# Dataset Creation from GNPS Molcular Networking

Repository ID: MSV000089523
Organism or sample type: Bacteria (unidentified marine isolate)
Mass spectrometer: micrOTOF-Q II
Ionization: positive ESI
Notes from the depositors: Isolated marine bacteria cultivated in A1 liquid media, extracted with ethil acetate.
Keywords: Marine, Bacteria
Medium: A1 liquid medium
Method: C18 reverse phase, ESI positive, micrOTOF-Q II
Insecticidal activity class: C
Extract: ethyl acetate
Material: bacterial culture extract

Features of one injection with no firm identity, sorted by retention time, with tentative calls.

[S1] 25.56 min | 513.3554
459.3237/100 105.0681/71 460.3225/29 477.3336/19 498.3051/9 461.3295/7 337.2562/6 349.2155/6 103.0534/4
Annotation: Ion C32H49O5+, likely [M+H]+ of C32H48O5; structure open. Confidence 0.78.
Structure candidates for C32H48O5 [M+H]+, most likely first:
- 10% Cc1ccc(COC(=O)CCC(C)C2CCC3C4C(O)CC5CC(O)CCC5(C)C4CC(O)C23C)cc1
- 90% other
Annotated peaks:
- 103.0534: C8H7+
- 105.0681: C8H9+
- 459.3237: C32H43O2+ (loss of 3 H2O)
- 477.3336: C32H45O3+ (loss of 2 H2O)

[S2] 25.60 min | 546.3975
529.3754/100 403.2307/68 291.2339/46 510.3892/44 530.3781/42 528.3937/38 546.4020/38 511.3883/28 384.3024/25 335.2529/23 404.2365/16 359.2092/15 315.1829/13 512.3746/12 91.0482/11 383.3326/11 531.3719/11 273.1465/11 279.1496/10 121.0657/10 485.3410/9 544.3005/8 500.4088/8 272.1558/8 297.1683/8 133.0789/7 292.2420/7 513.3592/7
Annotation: Tentative composition C29H56NO8+. This scan alone may not settle the call. Confidence 0.65.
Annotated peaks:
- 121.0657: C8H9O+
- 273.1465: C17H21O3+
- 297.1683: C16H25O5+
- 383.3326: C27H43O+
- 403.2307: C20H35O8+
- 485.3410: C27H49O7+ (loss of C2H7NO)
- 529.3754: C29H53O8+ (loss of NH3)
- 546.4020: precursor

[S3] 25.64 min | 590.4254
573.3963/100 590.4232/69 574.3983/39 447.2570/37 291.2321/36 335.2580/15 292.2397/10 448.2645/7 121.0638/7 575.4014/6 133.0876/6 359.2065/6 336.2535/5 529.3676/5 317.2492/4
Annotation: Tentative composition C31H60NO9+. Confidence 0.57.
Annotated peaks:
- 121.0638: C8H9O+
- 291.2321: C19H31O2+
- 317.2492: C21H33O2+
- 359.2065: C18H31O7+
- 447.2570: C22H39O9+
- 529.3676: C29H53O8+ (loss of C2H7NO)
- 573.3963: C31H57O9+ (loss of NH3)
- 590.4232: precursor

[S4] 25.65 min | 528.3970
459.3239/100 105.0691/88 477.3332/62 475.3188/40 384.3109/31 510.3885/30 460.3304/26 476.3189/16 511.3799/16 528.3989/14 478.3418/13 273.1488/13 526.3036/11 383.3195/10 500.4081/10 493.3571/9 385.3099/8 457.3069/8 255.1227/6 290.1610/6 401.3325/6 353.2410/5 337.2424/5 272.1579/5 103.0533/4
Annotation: Ion C28H54N3O6+, likely [M+H]+ of C28H53N3O6; structure open. Confidence 0.73.
Annotated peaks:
- 103.0533: C8H7+
- 105.0691: C8H9+
- 255.1227: C13H19O5+
- 272.1579: C12H22N3O4+
- 273.1488: C17H21O3+
- 353.2410: C19H33N2O4+
- 384.3109: C22H42NO4+
- 385.3099: C26H41O2+
- 401.3325: C22H45N2O4+
- 493.3571: C28H49N2O5+ (loss of H2O + NH3)
- 500.4081: C27H54N3O5+ (loss of CO)
- 510.3885: C28H52N3O5+ (loss of H2O)
- 528.3989: precursor

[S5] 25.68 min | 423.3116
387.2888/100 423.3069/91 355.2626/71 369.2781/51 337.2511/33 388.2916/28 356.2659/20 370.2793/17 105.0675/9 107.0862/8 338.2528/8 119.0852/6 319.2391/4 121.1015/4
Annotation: Tentatively COC(=O)CCC(C)C1CCC2C3C(O)C(O)C4CC(O)CCC4(C)C3CCC12C or a related isomer (C25H42O5, [M+H]+). Class: Steroids and steroid derivatives. Confidence 0.58.
Annotated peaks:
- 107.0862: C8H11+
- 119.0852: C9H11+
- 121.1015: C9H13+
- 319.2391: C24H31+
- 337.2511: C24H33O+ (loss of CH10O4)
- 355.2626: C24H35O2+ (loss of CH8O3)
- 369.2781: C25H37O2+ (loss of 3 H2O)
- 387.2888: C25H39O3+ (loss of 2 H2O)
- 423.3069: precursor

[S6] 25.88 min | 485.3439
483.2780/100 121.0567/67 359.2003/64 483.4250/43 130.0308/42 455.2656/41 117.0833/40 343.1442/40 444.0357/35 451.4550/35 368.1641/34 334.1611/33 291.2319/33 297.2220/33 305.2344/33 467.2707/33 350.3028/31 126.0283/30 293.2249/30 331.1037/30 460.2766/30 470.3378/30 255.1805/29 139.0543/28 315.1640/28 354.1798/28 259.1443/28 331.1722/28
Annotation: Tentative composition C27H49O7+. Another ion of the same compound would help confirm this. Some main peaks are unassigned, so the spectrum may be mixed.

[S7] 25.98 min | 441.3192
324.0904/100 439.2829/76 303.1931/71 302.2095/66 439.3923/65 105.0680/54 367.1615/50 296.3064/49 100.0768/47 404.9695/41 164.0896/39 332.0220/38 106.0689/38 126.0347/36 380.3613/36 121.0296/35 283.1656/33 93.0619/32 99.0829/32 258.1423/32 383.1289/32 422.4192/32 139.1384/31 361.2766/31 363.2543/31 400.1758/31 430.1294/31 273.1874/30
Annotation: Tentative composition C25H45O6+. Another ion of the same compound would help confirm this. Some main peaks are unassigned, so the spectrum may be mixed.

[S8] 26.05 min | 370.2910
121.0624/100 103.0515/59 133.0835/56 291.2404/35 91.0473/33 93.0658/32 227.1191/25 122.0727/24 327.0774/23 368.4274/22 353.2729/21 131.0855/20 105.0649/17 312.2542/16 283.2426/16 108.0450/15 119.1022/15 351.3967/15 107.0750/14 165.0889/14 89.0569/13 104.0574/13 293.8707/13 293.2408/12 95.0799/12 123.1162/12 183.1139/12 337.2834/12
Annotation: Tentative composition C21H40NO4+. This scan alone may not settle the call. Some main peaks are unassigned, so the spectrum may be mixed.

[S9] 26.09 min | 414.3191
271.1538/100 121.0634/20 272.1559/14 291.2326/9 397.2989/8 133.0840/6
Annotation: Tentatively CCCCCCC(C)(C)c1ccc(OCCOCCOCCOCCO)cc1 or a related isomer (C23H40O5, [M+NH4]+). Confidence 0.51.
Structure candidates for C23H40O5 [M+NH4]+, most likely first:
- 41% CCCCCCC(C)(C)c1ccc(OCCOCCOCCOCCO)cc1
- 59% other
Annotated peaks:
- 121.0634: C8H9O+
- 271.1538: C14H23O5+

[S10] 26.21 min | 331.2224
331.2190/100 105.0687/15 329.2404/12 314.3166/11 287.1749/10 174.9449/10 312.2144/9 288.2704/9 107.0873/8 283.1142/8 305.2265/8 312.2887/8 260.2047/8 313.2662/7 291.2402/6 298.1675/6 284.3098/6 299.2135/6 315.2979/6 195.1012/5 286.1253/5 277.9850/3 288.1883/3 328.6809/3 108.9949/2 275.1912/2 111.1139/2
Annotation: Tentative composition C19H32NaO3+. Another ion of the same compound would help confirm this.

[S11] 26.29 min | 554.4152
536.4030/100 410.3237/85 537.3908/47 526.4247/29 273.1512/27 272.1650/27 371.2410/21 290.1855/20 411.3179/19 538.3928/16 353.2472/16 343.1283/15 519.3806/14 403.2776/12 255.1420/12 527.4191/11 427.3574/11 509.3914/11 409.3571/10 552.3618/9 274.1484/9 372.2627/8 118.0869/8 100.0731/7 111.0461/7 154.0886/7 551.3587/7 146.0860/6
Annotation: Tentative composition C30H56N3O6+. Confidence 0.56.
Annotated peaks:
- 118.0869: C5H12NO2+
- 272.1650: C17H22NO2+
- 290.1855: C16H24N3O2+
- 371.2410: C20H35O6+
- 403.2776: C20H39N2O6+
- 409.3571: C28H45N2+
- 411.3179: C23H43N2O4+
- 427.3574: C29H47O2+
- 509.3914: C29H53N2O5+ (loss of CH3NO)
- 519.3806: C30H51N2O5+ (loss of H2O + NH3)
- 526.4247: C29H56N3O5+ (loss of CO)
- 536.4030: C30H54N3O5+ (loss of H2O)
- 537.3908: C30H53N2O6+ (loss of NH3)

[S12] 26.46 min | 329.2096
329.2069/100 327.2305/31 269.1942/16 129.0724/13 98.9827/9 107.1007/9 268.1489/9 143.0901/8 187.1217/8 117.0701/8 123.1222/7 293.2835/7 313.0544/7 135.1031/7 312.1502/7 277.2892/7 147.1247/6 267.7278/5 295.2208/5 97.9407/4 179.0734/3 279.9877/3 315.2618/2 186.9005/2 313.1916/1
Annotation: Neutral losses: H2S to 295.2208. Small ions: 147.1247 C5H15N4O+.

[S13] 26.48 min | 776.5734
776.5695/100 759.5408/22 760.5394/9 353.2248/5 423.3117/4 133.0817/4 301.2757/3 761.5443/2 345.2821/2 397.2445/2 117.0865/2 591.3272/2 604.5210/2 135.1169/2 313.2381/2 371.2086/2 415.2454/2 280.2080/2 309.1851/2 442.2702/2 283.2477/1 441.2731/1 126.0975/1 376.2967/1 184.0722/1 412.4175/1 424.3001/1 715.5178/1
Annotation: Neutral losses: NH3 to 759.5408. Small ions: 135.1169 C10H15+.

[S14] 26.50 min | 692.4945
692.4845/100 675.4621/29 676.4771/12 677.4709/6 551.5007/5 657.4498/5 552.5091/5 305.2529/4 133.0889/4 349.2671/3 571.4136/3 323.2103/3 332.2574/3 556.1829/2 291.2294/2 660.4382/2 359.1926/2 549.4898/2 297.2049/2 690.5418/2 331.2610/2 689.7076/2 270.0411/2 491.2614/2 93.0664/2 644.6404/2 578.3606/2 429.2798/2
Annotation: Ion C36H70NO11+, likely [M+NH4]+ of C36H66O11; structure open. This scan alone may not settle the call. Confidence 0.71.
Structure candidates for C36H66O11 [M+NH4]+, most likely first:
- 10% CCCCCCCCCCc1ccc(OCCOCCOCCOCCOCCOCCOCCOCCOCCOCCO)cc1 (in silico)
- 90% other
Annotated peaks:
- 291.2294: C19H31O2+
- 297.2049: C17H29O4+
- 331.2610: C22H35O2+
- 332.2574: C21H34NO2+
- 429.2798: C23H41O7+
- 549.4898: C35H65O4+
- 551.5007: C35H67O4+
- 571.4136: C32H59O8+
- 657.4498: C36H65O10+ (loss of H2O + NH3)
- 675.4621: C36H67O11+ (loss of NH3)
- 692.4845: precursor

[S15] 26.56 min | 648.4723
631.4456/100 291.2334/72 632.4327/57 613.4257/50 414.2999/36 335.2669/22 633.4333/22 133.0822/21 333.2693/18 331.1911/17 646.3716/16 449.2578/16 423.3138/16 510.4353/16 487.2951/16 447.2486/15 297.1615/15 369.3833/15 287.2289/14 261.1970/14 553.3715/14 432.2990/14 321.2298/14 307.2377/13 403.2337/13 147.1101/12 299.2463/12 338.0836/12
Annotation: Tentative composition C34H66NO10+. This scan alone may not settle the call. Confidence 0.62.
Annotated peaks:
- 291.2334: C19H31O2+
- 297.1615: C23H21+
- 307.2377: C23H31+
- 331.1911: C20H27O4+
- 403.2337: C20H35O8+
- 553.3715: C31H53O8+ (loss of C3H13NO2)
- 613.4257: C34H61O9+ (loss of H2O + NH3)
- 631.4456: C34H63O10+ (loss of NH3)
- 632.4327: C33H62NO10+ (loss of CH4)

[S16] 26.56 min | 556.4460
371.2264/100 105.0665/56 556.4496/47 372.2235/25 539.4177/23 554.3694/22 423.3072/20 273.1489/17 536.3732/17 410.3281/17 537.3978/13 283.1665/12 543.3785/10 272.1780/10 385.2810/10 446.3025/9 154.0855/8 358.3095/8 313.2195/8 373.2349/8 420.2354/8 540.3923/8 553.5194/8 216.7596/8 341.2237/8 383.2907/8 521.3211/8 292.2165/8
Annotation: Tentative composition C28H62NO9+. The call may need more than this one scan.

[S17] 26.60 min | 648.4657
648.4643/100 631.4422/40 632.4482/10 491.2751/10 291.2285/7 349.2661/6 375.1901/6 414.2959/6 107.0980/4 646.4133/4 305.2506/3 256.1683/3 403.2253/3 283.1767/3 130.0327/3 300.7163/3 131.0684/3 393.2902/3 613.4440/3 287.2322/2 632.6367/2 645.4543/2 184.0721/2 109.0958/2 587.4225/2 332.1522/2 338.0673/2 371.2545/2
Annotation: Ion C34H66NO10+, likely [M+NH4]+ of C34H62O10; structure open. This scan alone may not settle the call. Confidence 0.77.
Structure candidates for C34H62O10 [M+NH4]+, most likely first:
- 13% CCCCCCCCCCc1ccc(OCCOCCOCCOCCOCCOCCOCCOCCOCCO)cc1 (in silico)
- 6% CCC(C)(C)c1ccc(OCCOCCOCCOCCOCCOCCOCCOCCOCCO)c(C(C)(C)CC)c1
- 81% other
Annotated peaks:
- 131.0684: C6H11O3+
- 256.1683: C17H22NO+
- 291.2285: C19H31O2+
- 332.1522: C11H26NO10+
- 631.4422: C34H63O10+ (loss of NH3)
- 648.4643: precursor

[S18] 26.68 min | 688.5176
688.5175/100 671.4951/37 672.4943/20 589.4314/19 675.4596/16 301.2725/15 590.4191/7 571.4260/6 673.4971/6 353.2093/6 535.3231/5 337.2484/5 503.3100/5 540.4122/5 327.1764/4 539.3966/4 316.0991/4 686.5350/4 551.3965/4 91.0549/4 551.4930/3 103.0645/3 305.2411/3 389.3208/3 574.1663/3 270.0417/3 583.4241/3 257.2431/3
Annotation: Ion C34H74NO12+, likely [M+NH4]+ of C34H70O12; structure open. This scan alone may not settle the call. Confidence 0.75.
Structure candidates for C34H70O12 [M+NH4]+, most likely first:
- 35% CCCCCCCCCCCCOCCOCCOCCOCCOCCOCCOCCOCCOCCOCCOCCO
- 65% other
Annotated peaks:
- 91.0549: C7H7+
- 301.2725: C18H37O3+
- 337.2484: C24H33O+
- 353.2093: C23H29O3+
- 540.4122: C27H58NO9+
- 589.4314: C32H61O9+ (loss of C2H13NO3)
- 590.4191: C31H60NO9+ (loss of C3H14O3)
- 671.4951: C34H71O12+ (loss of NH3)
- 688.5175: precursor

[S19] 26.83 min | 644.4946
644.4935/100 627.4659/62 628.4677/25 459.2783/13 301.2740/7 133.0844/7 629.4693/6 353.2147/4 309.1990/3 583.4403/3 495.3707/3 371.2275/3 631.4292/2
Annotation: Ion C32H70NO11+, likely [M+NH4]+ of C32H66O11; structure open. Confidence 0.76.
Structure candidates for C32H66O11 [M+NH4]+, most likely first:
- 49% CCCCCCCCCCCCOCCOCCOCCOCCOCCOCCOCCOCCOCCOCCO
- 51% other
Annotated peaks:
- 133.0844: C6H13O3+
- 301.2740: C18H37O3+
- 353.2147: C16H33O8+
- 371.2275: C16H35O9+
- 459.2783: C20H43O11+
- 583.4403: C30H63O10+ (loss of C2H7NO)
- 627.4659: C32H67O11+ (loss of NH3)
- 644.4935: precursor
